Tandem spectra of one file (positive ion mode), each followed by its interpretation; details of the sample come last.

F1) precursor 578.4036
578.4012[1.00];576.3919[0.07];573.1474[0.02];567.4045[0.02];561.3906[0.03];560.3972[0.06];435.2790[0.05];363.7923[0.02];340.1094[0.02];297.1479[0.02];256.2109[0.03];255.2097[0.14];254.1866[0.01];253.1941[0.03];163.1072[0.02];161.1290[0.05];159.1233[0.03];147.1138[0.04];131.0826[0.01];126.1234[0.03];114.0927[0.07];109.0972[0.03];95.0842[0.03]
Best ion formula, uncertain: C33H56NO7+. Eluted at 4.1 min.

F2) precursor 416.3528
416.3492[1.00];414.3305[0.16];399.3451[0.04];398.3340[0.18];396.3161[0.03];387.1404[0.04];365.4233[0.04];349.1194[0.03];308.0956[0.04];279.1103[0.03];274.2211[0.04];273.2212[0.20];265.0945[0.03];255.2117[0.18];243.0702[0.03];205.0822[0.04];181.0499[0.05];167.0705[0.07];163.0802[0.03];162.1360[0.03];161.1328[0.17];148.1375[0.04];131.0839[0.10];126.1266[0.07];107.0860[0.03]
Tentatively Tomatidine, CC1CCC2(NC1)OC1CC3C4CCC5CC(O)CCC5(C)C4CCC3(C)C1C2C or a related isomer (C27H45NO2, [M+H]+). Eluted at 3.4 min.

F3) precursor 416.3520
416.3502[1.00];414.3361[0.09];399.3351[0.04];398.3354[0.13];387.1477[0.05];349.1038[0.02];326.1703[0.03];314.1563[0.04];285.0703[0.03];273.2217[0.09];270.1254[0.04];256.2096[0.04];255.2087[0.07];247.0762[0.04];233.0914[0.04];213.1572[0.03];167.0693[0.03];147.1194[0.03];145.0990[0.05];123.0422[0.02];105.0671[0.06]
Tentatively Tomatidine, CC1CCC2(NC1)OC1CC3C4CCC5CC(O)CCC5(C)C4CCC3(C)C1C2C or a related isomer (C27H45NO2, [M+H]+). Eluted at 3.4 min.

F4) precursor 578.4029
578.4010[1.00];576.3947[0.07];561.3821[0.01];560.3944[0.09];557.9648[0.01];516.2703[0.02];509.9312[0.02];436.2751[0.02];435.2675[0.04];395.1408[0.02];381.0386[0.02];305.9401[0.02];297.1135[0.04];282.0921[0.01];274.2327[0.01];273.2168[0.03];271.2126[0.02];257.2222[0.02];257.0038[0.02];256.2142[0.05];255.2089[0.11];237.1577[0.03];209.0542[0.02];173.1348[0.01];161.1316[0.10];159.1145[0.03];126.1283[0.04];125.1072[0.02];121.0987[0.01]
Tentatively CC1CCC2(NC1)OC1CC3C4CCC5CC(OC6OC(CO)C(O)C(O)C6O)CCC5(C)C4CCC3(C)C1C2C or a related isomer (C33H55NO7, [M+H]+). Class: Steroids and steroid derivatives. A better scan would help confirm this. Eluted at 4.0 min.
Peaks:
- 121.0987 C9H13+
- 126.1283 C8H16N+
- 159.1145 C12H15+
- 161.1316 C12H17+
- 255.2089 C19H27+
- 257.2222 C19H29+
- 273.2168 C19H29O+
- 435.2675 C25H39O6+
- 560.3944 C33H54NO6+ (H2O lost)
- 561.3821 C33H53O7+ (NH3 lost)
Ranked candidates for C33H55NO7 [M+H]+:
- 51% CC1CCC2(NC1)OC1CC3C4CCC5CC(OC6OC(CO)C(O)C(O)C6O)CCC5(C)C4CCC3(C)C1C2C
- 5% Capsicastrine, CC1CCC(C(C)C2C(O)CC3C4CC=C5CC(OC6OC(CO)C(O)C(O)C6O)CCC5(C)C4CCC32C)NC1
- 44% not listed

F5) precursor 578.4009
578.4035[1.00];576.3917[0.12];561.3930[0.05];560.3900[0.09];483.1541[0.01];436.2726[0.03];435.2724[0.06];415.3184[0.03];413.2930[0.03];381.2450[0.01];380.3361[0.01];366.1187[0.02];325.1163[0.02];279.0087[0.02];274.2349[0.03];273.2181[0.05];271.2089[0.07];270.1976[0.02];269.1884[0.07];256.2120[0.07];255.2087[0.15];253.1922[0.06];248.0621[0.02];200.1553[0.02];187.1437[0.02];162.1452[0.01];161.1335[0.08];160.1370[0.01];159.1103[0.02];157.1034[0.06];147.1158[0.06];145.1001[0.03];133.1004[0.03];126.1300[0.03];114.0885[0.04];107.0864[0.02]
Tentatively CC1CCC2(NC1)OC1CC3C4CCC5CC(OC6OC(CO)C(O)C(O)C6O)CCC5(C)C4CCC3(C)C1C2C or a related isomer (C33H55NO7, [M+H]+). Class: Steroids and steroid derivatives. Eluted at 3.8 min.
Peaks:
- 107.0864 C8H11+
- 133.1004 C10H13+
- 145.1001 C11H13+
- 147.1158 C11H15+
- 161.1335 C12H17+
- 253.1922 C19H25+
- 255.2087 C19H27+
- 269.1884 C19H25O+
- 273.2181 C19H29O+
- 274.2349 C15H32NO3+
- 415.3184 C27H43O3+
- 435.2724 C25H39O6+
- 560.3900 C33H54NO6+ (H2O lost)
- 578.4035 C33H56NO7+ precursor
Ranked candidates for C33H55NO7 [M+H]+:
- 44% CC1CCC2(NC1)OC1CC3C4CCC5CC(OC6OC(CO)C(O)C(O)C6O)CCC5(C)C4CCC3(C)C1C2C
- 19% Capsicastrine, CC1CCC(C(C)C2C(O)CC3C4CC=C5CC(OC6OC(CO)C(O)C(O)C6O)CCC5(C)C4CCC32C)NC1
- 37% not listed

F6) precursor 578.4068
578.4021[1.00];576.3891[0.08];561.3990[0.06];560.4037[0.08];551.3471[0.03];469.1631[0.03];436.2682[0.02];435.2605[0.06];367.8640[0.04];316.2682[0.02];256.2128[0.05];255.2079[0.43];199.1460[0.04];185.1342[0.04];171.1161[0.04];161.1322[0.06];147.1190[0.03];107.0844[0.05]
Tentatively CC1CCC2(NC1)OC1CC3C4CCC5CC(OC6OC(CO)C(O)C(O)C6O)CCC5(C)C4CCC3(C)C1C2C or a related isomer (C33H55NO7, [M+H]+). Class: Steroids and steroid derivatives. A better scan would help confirm this. Eluted at 4.5 min.
Peaks:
- 107.0844 C8H11+
- 161.1322 C12H17+
- 171.1161 C13H15+
- 199.1460 C15H19+
- 255.2079 C19H27+
- 436.2682 C24H38NO6+
- 578.4021 C33H56NO7+ precursor
Ranked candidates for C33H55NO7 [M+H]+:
- 53% CC1CCC2(NC1)OC1CC3C4CCC5CC(OC6OC(CO)C(O)C(O)C6O)CCC5(C)C4CCC3(C)C1C2C
- 5% Capsicastrine, CC1CCC(C(C)C2C(O)CC3C4CC=C5CC(OC6OC(CO)C(O)C(O)C6O)CCC5(C)C4CCC32C)NC1
- 42% not listed

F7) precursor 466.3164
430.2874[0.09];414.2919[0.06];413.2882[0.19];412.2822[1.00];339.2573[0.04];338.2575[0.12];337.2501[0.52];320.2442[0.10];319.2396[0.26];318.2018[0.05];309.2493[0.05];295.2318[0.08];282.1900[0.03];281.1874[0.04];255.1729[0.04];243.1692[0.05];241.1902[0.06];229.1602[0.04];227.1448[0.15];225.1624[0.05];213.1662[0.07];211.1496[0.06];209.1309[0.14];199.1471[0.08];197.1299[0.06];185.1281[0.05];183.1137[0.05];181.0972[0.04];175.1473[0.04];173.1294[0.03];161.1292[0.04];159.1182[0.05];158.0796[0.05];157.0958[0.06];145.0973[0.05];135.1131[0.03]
[M+H]+ of C26H43NO6; best candidate, uncertain: glycocholic acid, CC(CCC(=O)NCC(=O)O)C1CCC2C3C(O)CC4CC(O)CCC4(C)C3CC(O)C12C. Class: Steroids and steroid derivatives. Eluted at 3.7 min.
Peaks:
- 158.0796 C7H12NO3+
- 183.1137 C14H15+
- 197.1299 C15H17+
- 199.1471 C15H19+
- 209.1309 C16H17+
- 225.1624 C17H21+
- 255.1729 C18H23O+
- 319.2396 C24H31+
- 337.2501 C24H33O+
- 412.2822 C26H38NO3+ (3 H2O lost)
Ranked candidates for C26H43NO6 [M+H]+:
- 68% glycocholic acid, CC(CCC(=O)NCC(=O)O)C1CCC2C3C(O)CC4CC(O)CCC4(C)C3CC(O)C12C
- 6% CC(CCC(=O)NCC(=O)O)C1CCC2C3(O)CCC4CC(O)CCC4(C)C3CC(O)C12C
- 26% not listed

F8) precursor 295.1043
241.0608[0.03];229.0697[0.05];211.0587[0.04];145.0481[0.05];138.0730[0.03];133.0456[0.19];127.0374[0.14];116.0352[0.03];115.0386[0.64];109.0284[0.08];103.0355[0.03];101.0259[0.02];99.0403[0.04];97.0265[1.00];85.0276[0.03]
Best ion formula, uncertain: C11H19O9+. A better scan would help confirm this. Eluted at 2.9 min.
Peaks:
- 97.0265 C5H5O2+
- 109.0284 C6H5O2+
- 115.0386 C5H7O3+
- 127.0374 C6H7O3+
- 145.0481 C6H9O4+
- 229.0697 C10H13O6+ (CH6O3 lost)

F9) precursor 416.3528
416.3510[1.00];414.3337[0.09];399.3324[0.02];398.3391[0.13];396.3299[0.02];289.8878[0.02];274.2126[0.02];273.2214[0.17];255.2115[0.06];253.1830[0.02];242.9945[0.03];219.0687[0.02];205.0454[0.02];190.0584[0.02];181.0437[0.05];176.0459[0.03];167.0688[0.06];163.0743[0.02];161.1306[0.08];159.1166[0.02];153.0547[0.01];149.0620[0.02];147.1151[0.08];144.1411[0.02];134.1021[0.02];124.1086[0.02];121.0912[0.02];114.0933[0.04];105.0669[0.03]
[M+H]+ of C27H45NO2; best candidate, uncertain: Tomatidine, CC1CCC2(NC1)OC1CC3C4CCC5CC(O)CCC5(C)C4CCC3(C)C1C2C. Class: Steroids and steroid derivatives. Eluted at 3.3 min.
Peaks:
- 147.1151 C11H15+
- 159.1166 C12H15+
- 161.1306 C12H17+
- 163.0743 C10H11O2+
- 255.2115 C19H27+
- 273.2214 C19H29O+
- 274.2126 C18H28NO+
- 398.3391 C27H44NO+ (H2O lost)
- 416.3510 C27H46NO2+ precursor
Ranked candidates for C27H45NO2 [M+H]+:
- 58% Tomatidine, CC1CCC2(NC1)OC1CC3C4CCC5CC(O)CCC5(C)C4CCC3(C)C1C2C
- 6% Teinemine, CC1CCC(C(C)C2C(O)CC3C4CC=C5CC(O)CCC5(C)C4CCC32C)NC1
- 5% CC1=C(CCC(C)CN)OC2CC3C4CCC5CC(O)CCC5(C)C4CCC3(C)C12
- 31% not listed

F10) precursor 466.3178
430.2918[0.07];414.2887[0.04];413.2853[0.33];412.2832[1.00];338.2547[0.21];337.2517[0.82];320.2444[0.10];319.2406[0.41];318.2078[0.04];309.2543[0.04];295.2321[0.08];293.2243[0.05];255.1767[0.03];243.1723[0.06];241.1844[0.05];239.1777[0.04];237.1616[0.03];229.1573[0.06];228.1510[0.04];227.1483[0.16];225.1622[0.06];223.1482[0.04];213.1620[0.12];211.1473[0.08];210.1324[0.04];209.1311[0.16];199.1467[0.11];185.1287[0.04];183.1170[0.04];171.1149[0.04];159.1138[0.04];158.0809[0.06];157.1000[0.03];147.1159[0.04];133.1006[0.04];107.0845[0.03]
[M+H]+ of C26H43NO6; best candidate, uncertain: glycocholic acid, CC(CCC(=O)NCC(=O)O)C1CCC2C3C(O)CC4CC(O)CCC4(C)C3CC(O)C12C. Class: Steroids and steroid derivatives. Eluted at 3.6 min.
Peaks:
- 158.0809 C7H12NO3+
- 183.1170 C14H15+
- 199.1467 C15H19+
- 209.1311 C16H17+
- 211.1473 C16H19+
- 213.1620 C16H21+
- 223.1482 C17H19+
- 225.1622 C17H21+
- 229.1573 C16H21O+
- 243.1723 C17H23O+
- 309.2543 C23H33+
- 319.2406 C24H31+
- 337.2517 C24H33O+
- 412.2832 C26H38NO3+ (3 H2O lost)
- 430.2918 C26H40NO4+ (2 H2O lost)
Ranked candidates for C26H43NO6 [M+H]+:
- 57% glycocholic acid, CC(CCC(=O)NCC(=O)O)C1CCC2C3C(O)CC4CC(O)CCC4(C)C3CC(O)C12C
- 6% CC(CCC(=O)NCC(=O)O)C1CCC2C3(O)CCC4CC(O)CCC4(C)C3CC(O)C12C
- 37% not listed

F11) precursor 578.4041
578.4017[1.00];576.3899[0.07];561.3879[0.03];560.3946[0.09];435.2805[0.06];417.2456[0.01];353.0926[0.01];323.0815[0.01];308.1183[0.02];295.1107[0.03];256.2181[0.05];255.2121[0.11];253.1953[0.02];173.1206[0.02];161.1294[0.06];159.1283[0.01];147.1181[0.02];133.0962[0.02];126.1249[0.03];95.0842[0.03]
Tentatively CC1CCC2(NC1)OC1CC3C4CCC5CC(OC6OC(CO)C(O)C(O)C6O)CCC5(C)C4CCC3(C)C1C2C or a related isomer (C33H55NO7, [M+H]+). Eluted at 4.0 min.

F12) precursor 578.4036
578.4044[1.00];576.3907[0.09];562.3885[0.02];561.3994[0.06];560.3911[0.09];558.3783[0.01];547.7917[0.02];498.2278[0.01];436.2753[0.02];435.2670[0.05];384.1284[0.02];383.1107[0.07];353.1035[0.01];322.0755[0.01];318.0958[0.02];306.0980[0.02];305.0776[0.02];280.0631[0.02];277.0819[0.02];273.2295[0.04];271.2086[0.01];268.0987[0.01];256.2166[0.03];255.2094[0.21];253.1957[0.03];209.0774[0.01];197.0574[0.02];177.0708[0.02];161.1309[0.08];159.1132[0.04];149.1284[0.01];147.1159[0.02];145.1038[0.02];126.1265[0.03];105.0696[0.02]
Ion C33H56NO7+, likely [M+H]+ of C33H55NO7; structure open. Class: Steroids and steroid derivatives. A better scan would help confirm this. Eluted at 3.9 min.
Peaks:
- 105.0696 C8H9+
- 126.1265 C8H16N+
- 147.1159 C11H15+
- 161.1309 C12H17+
- 177.0708 C14H9+
- 197.0574 C13H9O2+
- 209.0774 C11H13O4+
- 253.1957 C19H25+
- 255.2094 C19H27+
- 277.0819 C18H13O3+
- 306.0980 C15H16NO6+
- 435.2670 C25H39O6+
- 560.3911 C33H54NO6+ (H2O lost)
- 578.4044 C33H56NO7+ precursor
Ranked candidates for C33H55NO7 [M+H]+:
- 48% CC1CCC2(NC1)OC1CC3C4CCC5CC(OC6OC(CO)C(O)C(O)C6O)CCC5(C)C4CCC3(C)C1C2C
- 5% Capsicastrine, CC1CCC(C(C)C2C(O)CC3C4CC=C5CC(OC6OC(CO)C(O)C(O)C6O)CCC5(C)C4CCC32C)NC1
- 47% not listed

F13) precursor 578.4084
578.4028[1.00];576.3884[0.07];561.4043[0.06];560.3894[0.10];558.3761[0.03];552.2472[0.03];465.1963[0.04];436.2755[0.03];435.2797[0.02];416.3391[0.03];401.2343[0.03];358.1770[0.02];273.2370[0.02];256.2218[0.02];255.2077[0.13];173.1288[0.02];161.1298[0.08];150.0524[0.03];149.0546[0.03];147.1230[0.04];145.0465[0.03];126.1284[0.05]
Tentatively CC1CCC2(NC1)OC1CC3C4CCC5CC(OC6OC(CO)C(O)C(O)C6O)CCC5(C)C4CCC3(C)C1C2C or a related isomer (C33H55NO7, [M+H]+). Class: Steroids and steroid derivatives. A better scan would help confirm this. Eluted at 4.4 min.
Peaks:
- 126.1284 C8H16N+
- 150.0524 C8H8NO2+
- 161.1298 C12H17+
- 255.2077 C19H27+
- 416.3391 C23H46NO5+
- 560.3894 C33H54NO6+ (H2O lost)
- 578.4028 C33H56NO7+ precursor
Ranked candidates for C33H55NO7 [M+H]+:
- 55% CC1CCC2(NC1)OC1CC3C4CCC5CC(OC6OC(CO)C(O)C(O)C6O)CCC5(C)C4CCC3(C)C1C2C
- 5% Capsicastrine, CC1CCC(C(C)C2C(O)CC3C4CC=C5CC(OC6OC(CO)C(O)C(O)C6O)CCC5(C)C4CCC32C)NC1
- 40% not listed

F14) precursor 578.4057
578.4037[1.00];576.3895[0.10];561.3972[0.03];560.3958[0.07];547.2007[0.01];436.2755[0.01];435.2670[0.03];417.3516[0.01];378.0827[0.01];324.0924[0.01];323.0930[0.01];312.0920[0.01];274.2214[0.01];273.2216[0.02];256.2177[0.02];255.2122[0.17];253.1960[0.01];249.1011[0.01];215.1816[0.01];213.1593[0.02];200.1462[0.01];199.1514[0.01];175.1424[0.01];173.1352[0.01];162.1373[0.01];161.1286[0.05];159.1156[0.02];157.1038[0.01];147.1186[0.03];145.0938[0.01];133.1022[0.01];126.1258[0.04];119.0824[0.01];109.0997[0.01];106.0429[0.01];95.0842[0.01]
Tentatively CC1CCC2(NC1)OC1CC3C4CCC5CC(OC6OC(CO)C(O)C(O)C6O)CCC5(C)C4CCC3(C)C1C2C or a related isomer (C33H55NO7, [M+H]+). Class: Steroids and steroid derivatives. Eluted at 3.4 min.
Peaks:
- 95.0842 C7H11+
- 109.0997 C8H13+
- 126.1258 C8H16N+
- 133.1022 C10H13+
- 159.1156 C12H15+
- 253.1960 C19H25+
- 255.2122 C19H27+
- 273.2216 C19H29O+
- 435.2670 C25H39O6+
- 560.3958 C33H54NO6+ (H2O lost)
- 578.4037 C33H56NO7+ precursor
Ranked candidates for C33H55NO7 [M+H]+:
- 66% CC1CCC2(NC1)OC1CC3C4CCC5CC(OC6OC(CO)C(O)C(O)C6O)CCC5(C)C4CCC3(C)C1C2C
- 34% not listed

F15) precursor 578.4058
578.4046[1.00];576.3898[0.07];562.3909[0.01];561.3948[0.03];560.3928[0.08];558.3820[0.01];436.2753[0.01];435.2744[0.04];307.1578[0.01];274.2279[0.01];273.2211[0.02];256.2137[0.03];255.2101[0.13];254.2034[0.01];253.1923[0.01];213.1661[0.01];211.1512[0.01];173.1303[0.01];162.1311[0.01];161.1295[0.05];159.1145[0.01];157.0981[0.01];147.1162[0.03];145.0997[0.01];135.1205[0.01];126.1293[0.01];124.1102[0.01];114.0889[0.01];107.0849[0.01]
Tentatively CC1CCC2(NC1)OC1CC3C4CCC5CC(OC6OC(CO)C(O)C(O)C6O)CCC5(C)C4CCC3(C)C1C2C or a related isomer (C33H55NO7, [M+H]+). Class: Steroids and steroid derivatives. Eluted at 3.3 min.
Peaks:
- 107.0849 C8H11+
- 114.0889 C6H12NO+
- 124.1102 C8H14N+
- 145.0997 C11H13+
- 147.1162 C11H15+
- 159.1145 C12H15+
- 173.1303 C13H17+
- 253.1923 C19H25+
- 255.2101 C19H27+
- 273.2211 C19H29O+
- 435.2744 C25H39O6+
- 560.3928 C33H54NO6+ (H2O lost)
- 578.4046 C33H56NO7+ precursor
Ranked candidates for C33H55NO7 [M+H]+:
- 70% CC1CCC2(NC1)OC1CC3C4CCC5CC(OC6OC(CO)C(O)C(O)C6O)CCC5(C)C4CCC3(C)C1C2C
- 30% not listed

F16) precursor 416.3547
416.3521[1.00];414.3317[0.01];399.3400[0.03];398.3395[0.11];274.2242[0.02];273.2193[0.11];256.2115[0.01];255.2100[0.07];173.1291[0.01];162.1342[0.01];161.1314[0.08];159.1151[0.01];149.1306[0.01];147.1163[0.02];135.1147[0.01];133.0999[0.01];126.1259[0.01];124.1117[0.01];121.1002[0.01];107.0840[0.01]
Likely Tomatidine, CC1CCC2(NC1)OC1CC3C4CCC5CC(O)CCC5(C)C4CCC3(C)C1C2C (C27H45NO2, [M+H]+). Class: Steroids and steroid derivatives. Eluted at 2.9 min.
Peaks:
- 107.0840 C8H11+
- 121.1002 C9H13+
- 124.1117 C8H14N+
- 126.1259 C8H16N+
- 133.0999 C10H13+
- 135.1147 C10H15+
- 147.1163 C11H15+
- 149.1306 C11H17+
- 159.1151 C12H15+
- 161.1314 C12H17+
- 255.2100 C19H27+
- 273.2193 C19H29O+
- 398.3395 C27H44NO+ (H2O lost)
- 416.3521 C27H46NO2+ precursor
Ranked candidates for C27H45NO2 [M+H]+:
- 75% Tomatidine, CC1CCC2(NC1)OC1CC3C4CCC5CC(O)CCC5(C)C4CCC3(C)C1C2C
- 25% not listed

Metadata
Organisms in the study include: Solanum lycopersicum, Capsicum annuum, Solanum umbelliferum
Instrument: micrOTOF-Q II
Study design: Untargeted LC-MS/MS metabolomics of dissected aerial tissues of nightshade plants (tomato, pepper, bluewitch nightshade) to map metabolite distribution across plant parts for 3D ion maps. Tissue types such as leaf, stem, flower and fruit are compared.
Run details: material: stem; extract: ethyl acetate:methanol:water 2:2:1
Study: 3D Nightshades MTQ
Keywords: Plant, Metabolomics, Untargeted Metabolomics, GNPS, Nightshade
